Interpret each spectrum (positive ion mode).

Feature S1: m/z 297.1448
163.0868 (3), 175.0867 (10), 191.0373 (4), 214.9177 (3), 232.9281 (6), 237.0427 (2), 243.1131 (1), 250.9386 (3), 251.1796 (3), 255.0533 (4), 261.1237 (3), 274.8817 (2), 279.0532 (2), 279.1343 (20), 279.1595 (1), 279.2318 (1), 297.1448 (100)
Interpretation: Ion formula probably C14H21N2O5+. (p = 0.56). Energy setting: 15.
Fragment ions: 297.1448 C14H21N2O5+ precursor; 279.1343 C14H19N2O4+ (loss of H2O); 261.1237 C14H17N2O3+ (loss of 2 H2O); 243.1131 C14H15N2O2+ (loss of 3 H2O); 175.0867 C10H11N2O+; 163.0868 C9H11N2O+

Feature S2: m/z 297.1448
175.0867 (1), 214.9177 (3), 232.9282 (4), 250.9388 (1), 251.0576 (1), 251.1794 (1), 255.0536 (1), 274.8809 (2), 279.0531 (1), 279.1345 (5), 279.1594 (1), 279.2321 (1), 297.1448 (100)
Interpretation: Ion formula probably C14H21N2O5+. Energy setting: 10.

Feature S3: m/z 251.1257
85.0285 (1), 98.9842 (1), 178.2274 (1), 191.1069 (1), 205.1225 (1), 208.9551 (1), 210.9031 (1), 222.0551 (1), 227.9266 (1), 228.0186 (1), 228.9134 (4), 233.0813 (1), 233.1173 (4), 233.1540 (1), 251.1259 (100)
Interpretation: Ion formula probably C12H20NaO4+. Possibly formed in the source. Energy setting: 10.

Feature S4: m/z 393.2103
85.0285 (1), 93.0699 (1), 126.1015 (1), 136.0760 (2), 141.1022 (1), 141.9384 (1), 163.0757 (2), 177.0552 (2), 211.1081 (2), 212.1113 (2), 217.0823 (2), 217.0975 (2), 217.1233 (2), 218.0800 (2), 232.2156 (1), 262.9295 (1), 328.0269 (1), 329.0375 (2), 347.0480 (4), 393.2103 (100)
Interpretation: The ion is C16H34NaO9+. Another ion of the same compound would help confirm this. Energy setting: 30.

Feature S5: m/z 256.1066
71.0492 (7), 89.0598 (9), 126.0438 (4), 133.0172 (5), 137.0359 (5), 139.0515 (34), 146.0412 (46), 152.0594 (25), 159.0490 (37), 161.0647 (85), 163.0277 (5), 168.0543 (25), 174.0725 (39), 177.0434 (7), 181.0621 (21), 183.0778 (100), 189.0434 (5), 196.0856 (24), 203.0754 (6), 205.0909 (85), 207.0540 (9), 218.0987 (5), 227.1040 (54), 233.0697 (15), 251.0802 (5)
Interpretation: Neutral losses: C2H4O2 to 196.0856. Low-mass fragments fit 89.0598 C4H9O2+, 71.0492 C4H7O+. Energy setting: 30.

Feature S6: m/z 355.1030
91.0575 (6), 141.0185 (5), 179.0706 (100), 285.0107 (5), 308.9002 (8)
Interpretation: Ion formula probably C16H19O9+. (p = 0.54). Energy setting: 30.
Fragment ions: 179.0706 C10H11O3+; 141.0185 C6H5O4+

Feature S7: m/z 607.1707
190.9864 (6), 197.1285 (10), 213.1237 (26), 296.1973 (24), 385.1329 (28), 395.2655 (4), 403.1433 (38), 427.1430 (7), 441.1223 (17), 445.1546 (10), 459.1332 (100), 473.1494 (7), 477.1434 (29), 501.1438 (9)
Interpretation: Ranked ion formulas (unconfirmed): C26H31N4O11S+, score 0.10. Energy setting: 30.

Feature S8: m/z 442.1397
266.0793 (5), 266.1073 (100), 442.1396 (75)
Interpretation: Ion formula probably C17H24N5O7S+. This scan alone may not settle the call. (p = 0.74). Energy setting: 15.
Fragment ions: 442.1396 C17H24N5O7S+ precursor; 266.1073 C11H16N5OS+

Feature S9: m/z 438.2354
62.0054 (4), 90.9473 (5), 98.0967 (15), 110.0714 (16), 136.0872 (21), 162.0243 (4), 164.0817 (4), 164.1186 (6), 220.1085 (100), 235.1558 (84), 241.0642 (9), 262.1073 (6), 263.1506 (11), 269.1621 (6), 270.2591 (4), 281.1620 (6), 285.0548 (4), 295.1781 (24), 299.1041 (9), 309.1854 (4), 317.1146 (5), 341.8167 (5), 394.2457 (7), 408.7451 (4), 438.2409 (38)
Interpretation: Likely formula C20H31N5O6 ([M+H]+, ion C20H32N5O6+). This scan alone may not settle the call. (p = 0.81). Energy setting: 30.
Fragment ions: 394.2457 C19H32N5O4+ (loss of CO2); 295.1781 C16H25NO4+•; 281.1620 C13H21N4O3+; 269.1621 C12H21N4O3+; 263.1506 C13H19N4O2+; 262.1073 C14H16NO4+; 235.1558 C12H19N4O+; 220.1085 C11H14N3O2+; 164.1186 C9H14N3+; 164.0817 C8H10N3O+; 136.0872 C7H10N3+; 110.0714 C5H8N3+; 98.0967 C6H12N+

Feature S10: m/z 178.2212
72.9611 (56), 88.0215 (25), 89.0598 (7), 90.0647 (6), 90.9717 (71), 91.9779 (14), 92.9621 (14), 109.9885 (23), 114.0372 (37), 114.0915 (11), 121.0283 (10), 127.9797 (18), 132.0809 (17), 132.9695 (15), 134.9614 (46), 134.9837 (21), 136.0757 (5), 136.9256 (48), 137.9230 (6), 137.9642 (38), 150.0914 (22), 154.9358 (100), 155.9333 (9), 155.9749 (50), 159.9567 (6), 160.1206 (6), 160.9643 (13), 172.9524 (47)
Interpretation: No annotation. Energy setting: 15.

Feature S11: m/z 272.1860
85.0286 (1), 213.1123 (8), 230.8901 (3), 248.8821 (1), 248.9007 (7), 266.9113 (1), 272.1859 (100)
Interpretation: The ion is C14H26NO4+. Energy setting: 10.

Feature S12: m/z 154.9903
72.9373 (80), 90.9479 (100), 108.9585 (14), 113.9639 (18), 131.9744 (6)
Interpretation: Reads as inorganic or metal-containing ion. (p = 0.80). Energy setting: 40.

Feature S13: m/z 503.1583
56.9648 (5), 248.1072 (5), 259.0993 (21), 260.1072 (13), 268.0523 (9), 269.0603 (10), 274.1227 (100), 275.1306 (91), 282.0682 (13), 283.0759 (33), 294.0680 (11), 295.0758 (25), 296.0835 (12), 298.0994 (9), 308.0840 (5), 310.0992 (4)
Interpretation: Likely formula C25H27ClN2O7 ([M+H]+, ion C25H28ClN2O7+). (p = 0.80). Energy setting: 80.
Candidates for C25H27ClN2O7 [M+H]+, with the chance of each: O=C(O)C1OC(Oc2cnc3c(c2)CCc2cc(Cl)ccc2C3=C2CCNCC2)C(O)C(O)C1O (0.48); something else (0.52)
Fragment ions: 310.0992 C19H17ClNO+; 308.0840 C19H15ClNO+; 298.0994 C18H17ClNO+; 296.0835 C18H15ClNO+; 295.0758 C18H14ClNO+•; 294.0680 C18H13ClNO+; 283.0759 C17H14ClNO+•; 282.0682 C17H13ClNO+; 275.1306 C16H20ClN2+; 274.1227 C19H16NO+; 268.0523 C16H11ClNO+; 260.1072 C18H14NO+; 259.0993 C15H16ClN2+; 248.1072 C17H14NO+

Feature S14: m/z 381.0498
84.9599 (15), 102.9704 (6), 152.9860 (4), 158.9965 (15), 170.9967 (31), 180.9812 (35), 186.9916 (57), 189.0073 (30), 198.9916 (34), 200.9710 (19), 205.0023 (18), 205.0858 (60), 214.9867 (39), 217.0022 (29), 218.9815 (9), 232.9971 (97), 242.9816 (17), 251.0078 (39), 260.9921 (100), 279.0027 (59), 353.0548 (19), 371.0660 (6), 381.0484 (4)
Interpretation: Reads as inorganic or metal-containing ion. This scan alone may not settle the call. (p = 0.78). Energy setting: 20.

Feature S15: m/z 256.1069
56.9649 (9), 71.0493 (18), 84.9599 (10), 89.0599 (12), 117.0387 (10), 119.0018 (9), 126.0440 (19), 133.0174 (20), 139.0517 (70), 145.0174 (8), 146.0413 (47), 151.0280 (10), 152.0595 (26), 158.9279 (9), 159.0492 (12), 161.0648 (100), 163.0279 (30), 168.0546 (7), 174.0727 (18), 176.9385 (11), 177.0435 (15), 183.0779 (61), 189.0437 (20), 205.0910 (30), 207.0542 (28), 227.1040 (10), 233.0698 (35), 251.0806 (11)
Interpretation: Low-mass fragments fit 89.0599 C4H9O2+, 71.0493 C4H7O+. Energy setting: 40.

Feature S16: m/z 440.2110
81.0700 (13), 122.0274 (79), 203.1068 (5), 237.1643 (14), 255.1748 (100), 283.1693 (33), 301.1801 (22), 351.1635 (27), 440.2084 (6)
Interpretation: Ion formula probably C22H34NO6S+. (p = 0.68). Energy setting: 30.
Fragment ions: 440.2084 C22H34NO6S+ precursor; 351.1635 C19H27O4S+ (loss of C3H7NO2); 301.1801 C19H25O3+; 283.1693 C19H23O2+; 255.1748 C18H23O+; 237.1643 C18H21+; 203.1068 C13H15O2+; 122.0274 C3H8NO2S+; 81.0700 C6H9+

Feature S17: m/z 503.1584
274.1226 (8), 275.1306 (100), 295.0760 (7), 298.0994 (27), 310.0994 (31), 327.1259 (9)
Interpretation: Likely formula C25H27ClN2O7 ([M+H]+, ion C25H28ClN2O7+). (p = 0.82). Energy setting: 50.
Candidates for C25H27ClN2O7 [M+H]+, with the chance of each: O=C(O)C1OC(Oc2cnc3c(c2)CCc2cc(Cl)ccc2C3=C2CCNCC2)C(O)C(O)C1O (0.48); something else (0.52)
Fragment ions: 327.1259 C19H20ClN2O+; 310.0994 C19H17ClNO+; 298.0994 C18H17ClNO+; 275.1306 C16H20ClN2+; 274.1226 C19H16NO+

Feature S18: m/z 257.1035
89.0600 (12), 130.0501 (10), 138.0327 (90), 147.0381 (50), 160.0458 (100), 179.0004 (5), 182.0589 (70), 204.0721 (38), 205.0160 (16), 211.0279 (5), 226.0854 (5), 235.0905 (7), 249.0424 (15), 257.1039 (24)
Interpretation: Ion formula probably C13H13N4O2+. This scan alone may not settle the call. Some main peaks are unassigned, so the spectrum may be mixed. Energy setting: 25.

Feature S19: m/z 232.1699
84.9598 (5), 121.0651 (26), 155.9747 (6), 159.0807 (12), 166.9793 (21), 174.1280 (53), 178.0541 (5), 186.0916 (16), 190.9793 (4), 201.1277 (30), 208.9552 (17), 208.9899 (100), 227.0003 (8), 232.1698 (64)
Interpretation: Ion formula probably C15H22NO+. Energy setting: 25.

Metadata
Species named by the depositors: Homo sapiens
Study: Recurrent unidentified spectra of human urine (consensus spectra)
